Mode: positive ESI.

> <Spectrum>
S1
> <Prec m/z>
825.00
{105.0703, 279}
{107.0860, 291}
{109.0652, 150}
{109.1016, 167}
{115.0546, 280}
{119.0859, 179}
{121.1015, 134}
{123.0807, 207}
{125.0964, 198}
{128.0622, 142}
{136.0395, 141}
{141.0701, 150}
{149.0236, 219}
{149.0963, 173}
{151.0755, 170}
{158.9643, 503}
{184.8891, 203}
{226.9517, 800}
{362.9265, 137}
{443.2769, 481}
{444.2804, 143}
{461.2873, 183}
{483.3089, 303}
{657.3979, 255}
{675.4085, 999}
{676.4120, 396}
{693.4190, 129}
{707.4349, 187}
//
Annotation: Small ions: 149.0963 C10H13O+, 141.0701 C11H9+, 125.0964 C8H13O+, 123.0807 C8H11O+, 121.1015 C9H13+, 119.0859 C9H11+, 115.0546 C9H7+, 109.1016 C8H13+, 109.0652 C7H9O+, 107.0860 C8H11+, 105.0703 C8H9+. Elutes at 10.3 min.

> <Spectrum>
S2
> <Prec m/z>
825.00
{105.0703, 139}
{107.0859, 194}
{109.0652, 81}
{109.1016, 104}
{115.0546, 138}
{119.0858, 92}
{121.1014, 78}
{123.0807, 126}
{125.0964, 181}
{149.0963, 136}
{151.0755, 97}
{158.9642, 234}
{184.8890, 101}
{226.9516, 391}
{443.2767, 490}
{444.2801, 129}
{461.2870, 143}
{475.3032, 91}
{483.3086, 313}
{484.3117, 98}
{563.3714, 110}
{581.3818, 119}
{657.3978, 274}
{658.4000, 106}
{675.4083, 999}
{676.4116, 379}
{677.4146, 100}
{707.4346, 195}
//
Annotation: Small ions: 149.0963 C10H13O+, 125.0964 C8H13O+, 123.0807 C8H11O+, 121.1014 C9H13+, 119.0858 C9H11+, 115.0546 C9H7+, 109.1016 C8H13+, 109.0652 C7H9O+, 107.0859 C8H11+, 105.0703 C8H9+. Elutes at 10.3 min.

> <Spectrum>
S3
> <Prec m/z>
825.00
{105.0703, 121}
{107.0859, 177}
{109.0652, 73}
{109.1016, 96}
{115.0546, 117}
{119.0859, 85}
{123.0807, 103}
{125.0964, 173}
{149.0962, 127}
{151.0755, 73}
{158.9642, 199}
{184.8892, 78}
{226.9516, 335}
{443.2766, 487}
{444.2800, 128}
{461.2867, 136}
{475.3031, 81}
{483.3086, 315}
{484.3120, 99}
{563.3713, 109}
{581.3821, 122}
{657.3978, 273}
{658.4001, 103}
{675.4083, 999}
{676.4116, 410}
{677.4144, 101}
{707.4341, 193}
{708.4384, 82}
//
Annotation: Small ions: 149.0962 C10H13O+, 125.0964 C8H13O+, 123.0807 C8H11O+, 119.0859 C9H11+, 115.0546 C9H7+, 109.1016 C8H13+, 109.0652 C7H9O+, 107.0859 C8H11+, 105.0703 C8H9+. Elutes at 10.3 min.

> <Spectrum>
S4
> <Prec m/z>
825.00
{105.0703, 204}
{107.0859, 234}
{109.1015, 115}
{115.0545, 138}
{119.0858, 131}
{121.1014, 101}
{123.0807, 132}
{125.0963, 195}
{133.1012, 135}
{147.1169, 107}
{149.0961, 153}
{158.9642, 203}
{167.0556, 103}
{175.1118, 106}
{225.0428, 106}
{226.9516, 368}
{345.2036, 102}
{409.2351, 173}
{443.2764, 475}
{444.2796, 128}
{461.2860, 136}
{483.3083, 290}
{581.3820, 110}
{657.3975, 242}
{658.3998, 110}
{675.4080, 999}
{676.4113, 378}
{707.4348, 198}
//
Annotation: Small ions: 149.0961 C10H13O+, 147.1169 C11H15+, 133.1012 C10H13+, 125.0963 C8H13O+, 123.0807 C8H11O+, 121.1014 C9H13+, 119.0858 C9H11+, 115.0545 C9H7+, 109.1015 C8H13+, 107.0859 C8H11+, 105.0703 C8H9+. Elutes at 10.3 min.

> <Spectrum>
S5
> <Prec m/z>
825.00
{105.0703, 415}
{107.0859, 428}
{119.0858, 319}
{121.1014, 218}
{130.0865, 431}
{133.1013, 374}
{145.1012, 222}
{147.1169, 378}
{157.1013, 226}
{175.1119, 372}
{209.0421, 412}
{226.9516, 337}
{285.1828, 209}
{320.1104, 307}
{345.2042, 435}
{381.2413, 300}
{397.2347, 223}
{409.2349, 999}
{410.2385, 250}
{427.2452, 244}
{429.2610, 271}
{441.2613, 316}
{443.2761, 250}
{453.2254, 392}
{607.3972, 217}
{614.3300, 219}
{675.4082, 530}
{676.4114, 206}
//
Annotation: Small ions: 157.1013 C12H13+, 147.1169 C11H15+, 145.1012 C11H13+, 133.1013 C10H13+, 130.0865 C6H12NO2+, 121.1014 C9H13+, 119.0858 C9H11+, 107.0859 C8H11+, 105.0703 C8H9+. Elutes at 10.3 min.

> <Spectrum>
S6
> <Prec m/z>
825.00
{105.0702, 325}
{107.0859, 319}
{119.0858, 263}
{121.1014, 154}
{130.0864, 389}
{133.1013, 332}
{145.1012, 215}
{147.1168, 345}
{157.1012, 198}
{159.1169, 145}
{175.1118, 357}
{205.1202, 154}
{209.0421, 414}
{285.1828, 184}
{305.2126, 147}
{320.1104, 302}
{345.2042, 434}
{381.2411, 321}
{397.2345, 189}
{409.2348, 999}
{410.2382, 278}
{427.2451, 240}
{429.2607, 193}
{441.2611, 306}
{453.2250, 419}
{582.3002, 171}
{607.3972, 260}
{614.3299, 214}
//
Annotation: Small ions: 159.1169 C12H15+, 157.1012 C12H13+, 147.1168 C11H15+, 145.1012 C11H13+, 133.1013 C10H13+, 130.0864 C6H12NO2+, 121.1014 C9H13+, 119.0858 C9H11+, 107.0859 C8H11+, 105.0702 C8H9+. Elutes at 10.3 min.

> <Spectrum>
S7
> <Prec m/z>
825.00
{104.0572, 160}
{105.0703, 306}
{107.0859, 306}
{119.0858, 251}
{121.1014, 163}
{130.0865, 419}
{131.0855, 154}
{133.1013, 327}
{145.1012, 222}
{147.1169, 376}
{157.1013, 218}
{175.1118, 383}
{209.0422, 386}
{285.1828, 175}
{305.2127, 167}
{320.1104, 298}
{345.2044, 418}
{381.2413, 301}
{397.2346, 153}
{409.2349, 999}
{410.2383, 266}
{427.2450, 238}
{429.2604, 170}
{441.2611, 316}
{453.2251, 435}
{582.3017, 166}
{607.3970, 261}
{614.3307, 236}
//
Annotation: Small ions: 157.1013 C12H13+, 147.1169 C11H15+, 145.1012 C11H13+, 133.1013 C10H13+, 131.0855 C10H11+, 130.0865 C6H12NO2+, 121.1014 C9H13+, 119.0858 C9H11+, 107.0859 C8H11+, 105.0703 C8H9+. Elutes at 10.3 min.

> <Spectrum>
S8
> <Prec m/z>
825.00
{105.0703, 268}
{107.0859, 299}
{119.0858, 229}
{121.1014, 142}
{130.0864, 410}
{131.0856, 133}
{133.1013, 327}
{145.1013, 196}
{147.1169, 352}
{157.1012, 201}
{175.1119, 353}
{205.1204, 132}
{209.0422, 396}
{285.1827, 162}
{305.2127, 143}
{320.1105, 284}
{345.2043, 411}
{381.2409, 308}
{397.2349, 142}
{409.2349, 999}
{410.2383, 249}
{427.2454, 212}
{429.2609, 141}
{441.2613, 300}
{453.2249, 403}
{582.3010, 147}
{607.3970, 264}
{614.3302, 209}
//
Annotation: Small ions: 157.1012 C12H13+, 147.1169 C11H15+, 145.1013 C11H13+, 133.1013 C10H13+, 131.0856 C10H11+, 130.0864 C6H12NO2+, 121.1014 C9H13+, 119.0858 C9H11+, 107.0859 C8H11+, 105.0703 C8H9+. Elutes at 10.3 min.

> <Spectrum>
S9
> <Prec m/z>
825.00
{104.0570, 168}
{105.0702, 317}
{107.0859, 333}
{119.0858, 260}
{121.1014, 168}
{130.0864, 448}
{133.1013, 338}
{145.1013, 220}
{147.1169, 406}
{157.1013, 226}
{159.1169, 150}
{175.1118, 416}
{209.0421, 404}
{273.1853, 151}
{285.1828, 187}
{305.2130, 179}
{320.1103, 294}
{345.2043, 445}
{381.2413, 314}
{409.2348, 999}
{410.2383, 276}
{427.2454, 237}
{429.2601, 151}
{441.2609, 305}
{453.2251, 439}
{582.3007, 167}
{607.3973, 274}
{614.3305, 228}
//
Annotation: Small ions: 159.1169 C12H15+, 157.1013 C12H13+, 147.1169 C11H15+, 145.1013 C11H13+, 133.1013 C10H13+, 130.0864 C6H12NO2+, 121.1014 C9H13+, 119.0858 C9H11+, 107.0859 C8H11+, 105.0702 C8H9+. Elutes at 10.3 min.

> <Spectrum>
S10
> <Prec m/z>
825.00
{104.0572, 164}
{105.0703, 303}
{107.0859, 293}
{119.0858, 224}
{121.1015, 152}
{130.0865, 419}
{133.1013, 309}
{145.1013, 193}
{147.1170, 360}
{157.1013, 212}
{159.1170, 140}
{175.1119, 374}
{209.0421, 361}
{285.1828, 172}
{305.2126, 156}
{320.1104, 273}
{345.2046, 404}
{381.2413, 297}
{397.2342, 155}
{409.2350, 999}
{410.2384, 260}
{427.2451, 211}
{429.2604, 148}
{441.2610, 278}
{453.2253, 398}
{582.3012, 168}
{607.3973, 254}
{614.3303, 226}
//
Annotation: Small ions: 159.1170 C12H15+, 157.1013 C12H13+, 147.1170 C11H15+, 145.1013 C11H13+, 133.1013 C10H13+, 130.0865 C6H12NO2+, 121.1015 C9H13+, 119.0858 C9H11+, 107.0859 C8H11+, 105.0703 C8H9+. Elutes at 10.3 min.

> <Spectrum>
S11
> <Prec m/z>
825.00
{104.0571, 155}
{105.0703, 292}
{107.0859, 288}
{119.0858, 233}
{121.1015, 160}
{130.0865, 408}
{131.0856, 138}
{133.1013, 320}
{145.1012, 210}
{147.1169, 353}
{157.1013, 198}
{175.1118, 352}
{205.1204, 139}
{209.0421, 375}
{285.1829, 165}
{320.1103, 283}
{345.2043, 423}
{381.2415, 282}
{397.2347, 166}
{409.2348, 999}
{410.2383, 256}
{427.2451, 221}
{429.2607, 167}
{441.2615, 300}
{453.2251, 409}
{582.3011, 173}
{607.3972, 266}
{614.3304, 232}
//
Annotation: Small ions: 157.1013 C12H13+, 147.1169 C11H15+, 145.1012 C11H13+, 133.1013 C10H13+, 131.0856 C10H11+, 130.0865 C6H12NO2+, 121.1015 C9H13+, 119.0858 C9H11+, 107.0859 C8H11+, 105.0703 C8H9+. Elutes at 10.3 min.

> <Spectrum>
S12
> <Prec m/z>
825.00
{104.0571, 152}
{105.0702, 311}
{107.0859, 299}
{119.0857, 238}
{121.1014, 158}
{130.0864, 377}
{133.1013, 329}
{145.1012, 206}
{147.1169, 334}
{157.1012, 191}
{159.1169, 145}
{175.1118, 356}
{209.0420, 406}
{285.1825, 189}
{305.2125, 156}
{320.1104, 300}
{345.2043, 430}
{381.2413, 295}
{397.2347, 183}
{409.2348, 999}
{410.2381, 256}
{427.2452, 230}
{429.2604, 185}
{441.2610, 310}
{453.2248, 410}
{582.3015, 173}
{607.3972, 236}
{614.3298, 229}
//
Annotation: Small ions: 159.1169 C12H15+, 157.1012 C12H13+, 147.1169 C11H15+, 145.1012 C11H13+, 133.1013 C10H13+, 130.0864 C6H12NO2+, 121.1014 C9H13+, 119.0857 C9H11+, 107.0859 C8H11+, 105.0702 C8H9+. Elutes at 10.3 min.

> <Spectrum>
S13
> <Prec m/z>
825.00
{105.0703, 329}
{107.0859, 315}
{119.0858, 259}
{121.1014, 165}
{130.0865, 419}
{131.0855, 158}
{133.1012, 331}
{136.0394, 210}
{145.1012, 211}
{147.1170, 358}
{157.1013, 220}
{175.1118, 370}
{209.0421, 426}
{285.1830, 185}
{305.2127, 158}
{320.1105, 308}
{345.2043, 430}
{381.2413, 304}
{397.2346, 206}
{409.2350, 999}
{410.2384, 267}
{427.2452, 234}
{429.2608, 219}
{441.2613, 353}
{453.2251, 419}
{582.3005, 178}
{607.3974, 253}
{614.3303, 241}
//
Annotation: Small ions: 157.1013 C12H13+, 147.1170 C11H15+, 145.1012 C11H13+, 133.1012 C10H13+, 131.0855 C10H11+, 130.0865 C6H12NO2+, 121.1014 C9H13+, 119.0858 C9H11+, 107.0859 C8H11+, 105.0703 C8H9+. Elutes at 10.3 min.

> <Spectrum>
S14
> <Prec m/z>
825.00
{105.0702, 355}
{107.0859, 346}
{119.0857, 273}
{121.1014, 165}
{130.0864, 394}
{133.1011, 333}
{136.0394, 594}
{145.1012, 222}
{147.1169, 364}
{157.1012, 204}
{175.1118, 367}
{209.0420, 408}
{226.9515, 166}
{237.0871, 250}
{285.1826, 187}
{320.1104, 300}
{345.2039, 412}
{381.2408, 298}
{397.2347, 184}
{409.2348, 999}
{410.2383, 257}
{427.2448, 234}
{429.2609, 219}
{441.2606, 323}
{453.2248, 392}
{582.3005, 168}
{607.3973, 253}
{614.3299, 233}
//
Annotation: Small ions: 157.1012 C12H13+, 147.1169 C11H15+, 145.1012 C11H13+, 133.1011 C10H13+, 130.0864 C6H12NO2+, 121.1014 C9H13+, 119.0857 C9H11+, 107.0859 C8H11+, 105.0702 C8H9+. Elutes at 10.3 min.

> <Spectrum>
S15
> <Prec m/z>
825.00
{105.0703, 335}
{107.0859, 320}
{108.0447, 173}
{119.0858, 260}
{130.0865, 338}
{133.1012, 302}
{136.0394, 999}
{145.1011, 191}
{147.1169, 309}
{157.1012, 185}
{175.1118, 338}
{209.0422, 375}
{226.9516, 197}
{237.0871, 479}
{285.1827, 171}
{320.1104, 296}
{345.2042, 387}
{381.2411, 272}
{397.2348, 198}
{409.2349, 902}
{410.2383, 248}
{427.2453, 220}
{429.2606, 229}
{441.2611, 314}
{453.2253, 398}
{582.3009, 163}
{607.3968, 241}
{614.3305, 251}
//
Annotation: Small ions: 157.1012 C12H13+, 147.1169 C11H15+, 145.1011 C11H13+, 133.1012 C10H13+, 130.0865 C6H12NO2+, 119.0858 C9H11+, 108.0447 C6H6NO+, 107.0859 C8H11+, 105.0703 C8H9+. Elutes at 10.3 min.

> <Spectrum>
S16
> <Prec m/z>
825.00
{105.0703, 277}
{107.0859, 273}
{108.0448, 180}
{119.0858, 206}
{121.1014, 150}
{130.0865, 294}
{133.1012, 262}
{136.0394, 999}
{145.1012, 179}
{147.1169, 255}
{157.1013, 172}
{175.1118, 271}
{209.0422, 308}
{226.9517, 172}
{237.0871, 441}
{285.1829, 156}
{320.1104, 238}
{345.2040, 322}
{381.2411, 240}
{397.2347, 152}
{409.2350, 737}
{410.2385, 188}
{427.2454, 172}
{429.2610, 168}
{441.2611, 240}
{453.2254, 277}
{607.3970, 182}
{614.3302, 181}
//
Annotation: Small ions: 157.1013 C12H13+, 147.1169 C11H15+, 145.1012 C11H13+, 133.1012 C10H13+, 130.0865 C6H12NO2+, 121.1014 C9H13+, 119.0858 C9H11+, 108.0448 C6H6NO+, 107.0859 C8H11+, 105.0703 C8H9+. Elutes at 10.3 min.

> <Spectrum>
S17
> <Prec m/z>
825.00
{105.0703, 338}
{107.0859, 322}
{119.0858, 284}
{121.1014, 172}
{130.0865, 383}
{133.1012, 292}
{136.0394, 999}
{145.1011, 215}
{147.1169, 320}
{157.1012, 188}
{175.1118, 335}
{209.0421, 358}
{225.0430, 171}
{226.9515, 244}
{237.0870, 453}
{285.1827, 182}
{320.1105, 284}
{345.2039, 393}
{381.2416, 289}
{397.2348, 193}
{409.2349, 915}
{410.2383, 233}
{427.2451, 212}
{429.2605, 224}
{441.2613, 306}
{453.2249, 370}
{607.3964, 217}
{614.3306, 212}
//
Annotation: Small ions: 157.1012 C12H13+, 147.1169 C11H15+, 145.1011 C11H13+, 133.1012 C10H13+, 130.0865 C6H12NO2+, 121.1014 C9H13+, 119.0858 C9H11+, 107.0859 C8H11+, 105.0703 C8H9+. Elutes at 10.3 min.

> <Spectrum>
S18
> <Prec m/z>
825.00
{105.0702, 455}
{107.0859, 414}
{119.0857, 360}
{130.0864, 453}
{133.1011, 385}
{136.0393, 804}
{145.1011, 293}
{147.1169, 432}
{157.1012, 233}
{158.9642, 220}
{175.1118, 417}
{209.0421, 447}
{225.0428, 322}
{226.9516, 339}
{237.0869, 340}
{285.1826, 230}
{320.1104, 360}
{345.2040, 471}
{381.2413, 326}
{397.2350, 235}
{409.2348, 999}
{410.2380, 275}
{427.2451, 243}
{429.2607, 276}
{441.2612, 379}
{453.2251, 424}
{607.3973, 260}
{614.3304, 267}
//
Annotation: Small ions: 157.1012 C12H13+, 147.1169 C11H15+, 145.1011 C11H13+, 133.1011 C10H13+, 130.0864 C6H12NO2+, 119.0857 C9H11+, 107.0859 C8H11+, 105.0702 C8H9+. Elutes at 10.3 min.

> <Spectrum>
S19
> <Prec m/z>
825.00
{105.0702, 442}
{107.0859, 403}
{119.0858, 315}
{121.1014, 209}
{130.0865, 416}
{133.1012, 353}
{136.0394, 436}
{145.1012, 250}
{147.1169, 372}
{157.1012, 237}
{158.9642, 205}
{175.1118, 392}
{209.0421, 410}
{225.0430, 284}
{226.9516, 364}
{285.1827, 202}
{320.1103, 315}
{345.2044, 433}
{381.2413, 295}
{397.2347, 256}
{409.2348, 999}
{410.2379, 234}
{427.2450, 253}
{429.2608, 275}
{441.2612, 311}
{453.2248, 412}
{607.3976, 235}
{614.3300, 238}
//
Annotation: Small ions: 157.1012 C12H13+, 147.1169 C11H15+, 145.1012 C11H13+, 133.1012 C10H13+, 130.0865 C6H12NO2+, 121.1014 C9H13+, 119.0858 C9H11+, 107.0859 C8H11+, 105.0702 C8H9+. Elutes at 10.3 min.

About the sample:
Mass spectrometer: Q Exactive HF
Preparation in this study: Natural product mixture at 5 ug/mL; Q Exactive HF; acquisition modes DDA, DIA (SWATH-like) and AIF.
Dose: 5 ug/mL
Material: mixture of natural product standards
Run type: standard
Method: all-ion fragmentation (AIF), Q Exactive HF
Project: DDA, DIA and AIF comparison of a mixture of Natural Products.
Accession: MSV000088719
